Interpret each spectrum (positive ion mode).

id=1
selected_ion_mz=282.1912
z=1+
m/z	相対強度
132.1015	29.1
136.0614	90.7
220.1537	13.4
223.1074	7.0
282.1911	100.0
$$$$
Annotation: The ion is C12H28NO6+. A better scan would help confirm this. RT = 1.0 min

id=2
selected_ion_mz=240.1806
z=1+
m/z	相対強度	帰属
53.0069	5.2
55.0358	5.6
89.0593	41.8	C4H9O2+
90.0623	14.5
107.0694	10.3	C4H11O3+
127.0862	6.9
133.0852	40.2
134.0886	19.7
153.0663	5.6
158.0207	8.8
171.8234	6.4
177.0620	5.7
177.1106	9.6	C8H17O4+ (C2H9NO lost)
194.1168	11.5
195.1227	100.0	C8H19O5+ (C2H7N lost)
209.0921	6.4
222.1124	11.6
222.1477	12.5
$$$$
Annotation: C10H26NO5+; most likely C10H22O5 as [M+NH4]+. No structure assigned. Class: Organooxygen compounds. RT = 1.1 min.
Ranked candidates for C10H22O5 [M+NH4]+: 3,6,9,12-Tetraoxatetradecan-1-ol, CCOCCOCCOCCOCCO (0.49); something else (0.51)

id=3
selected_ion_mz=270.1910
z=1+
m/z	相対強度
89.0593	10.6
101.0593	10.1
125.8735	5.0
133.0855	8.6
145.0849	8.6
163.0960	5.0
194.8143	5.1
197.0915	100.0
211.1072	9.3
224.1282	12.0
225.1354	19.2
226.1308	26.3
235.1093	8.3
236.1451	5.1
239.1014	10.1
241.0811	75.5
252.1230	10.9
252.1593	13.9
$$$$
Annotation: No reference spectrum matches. No confident formula. RT = 1.2 min

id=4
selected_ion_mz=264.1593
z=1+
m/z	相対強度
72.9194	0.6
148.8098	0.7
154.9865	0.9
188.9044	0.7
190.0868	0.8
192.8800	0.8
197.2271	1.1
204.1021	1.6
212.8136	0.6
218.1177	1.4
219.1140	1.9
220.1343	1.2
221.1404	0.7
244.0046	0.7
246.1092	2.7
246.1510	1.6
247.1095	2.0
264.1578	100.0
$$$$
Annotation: The ion is C15H22NO3+. A better scan would help confirm this. RT = 1.3 min

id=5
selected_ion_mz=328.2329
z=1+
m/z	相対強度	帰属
82.0992	6.4
89.0593	81.9	C4H9O2+
107.0701	10.9	C4H11O3+
133.0855	100.0	C6H13O3+
134.0884	7.3
140.1064	13.0
151.0969	10.8
154.1044	7.4
158.1171	33.8	C8H16NO2+
160.1294	6.3
176.1284	21.4	C8H18NO3+
177.1110	30.5	C8H17O4+
239.1506	8.7
244.9549	6.2
268.1659	6.7
283.1744	76.4	C12H27O7+ (C2H7N lost)
310.1307	11.2
310.1734	8.2
$$$$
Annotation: Ion formula probably C14H34NO7+. Class: Organooxygen compounds. RT = 1.4 min

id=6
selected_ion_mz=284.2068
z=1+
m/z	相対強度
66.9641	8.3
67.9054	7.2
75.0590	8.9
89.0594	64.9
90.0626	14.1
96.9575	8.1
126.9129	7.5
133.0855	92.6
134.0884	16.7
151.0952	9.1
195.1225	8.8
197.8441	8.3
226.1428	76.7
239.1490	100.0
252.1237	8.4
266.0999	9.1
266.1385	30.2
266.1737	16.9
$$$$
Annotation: C12H30NO6+; most likely C12H26O6 as [M+NH4]+. No structure assigned. RT = 1.4 min

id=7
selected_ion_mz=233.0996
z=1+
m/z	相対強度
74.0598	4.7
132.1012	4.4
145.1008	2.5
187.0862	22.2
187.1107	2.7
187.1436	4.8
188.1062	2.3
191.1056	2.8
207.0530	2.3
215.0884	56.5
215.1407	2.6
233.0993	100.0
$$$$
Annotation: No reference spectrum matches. No confident formula. Neutral losses: H2O to 215.0884. Low-mass fragments fit 74.0598 C3H8NO+. RT = 1.4 min

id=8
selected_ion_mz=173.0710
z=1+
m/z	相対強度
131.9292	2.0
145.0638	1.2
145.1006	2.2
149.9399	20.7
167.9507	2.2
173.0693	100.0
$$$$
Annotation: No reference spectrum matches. No confident formula. Low-mass fragments fit 145.0638 C10H9O+. RT = 1.4 min

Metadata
Source given for the study: environmental samples
Acquired on: LTQ Orbitrap Elite
Study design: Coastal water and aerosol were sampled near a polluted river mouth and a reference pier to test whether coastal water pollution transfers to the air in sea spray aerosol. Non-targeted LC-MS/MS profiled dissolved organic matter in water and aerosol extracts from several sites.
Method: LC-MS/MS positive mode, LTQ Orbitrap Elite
Setting: surf zone
Latitude and longitude as deposited: 32.54 N, 117.13 W
Site: Border Field
Material: seawater or river water
Extract: PPL solid-phase extraction
Study: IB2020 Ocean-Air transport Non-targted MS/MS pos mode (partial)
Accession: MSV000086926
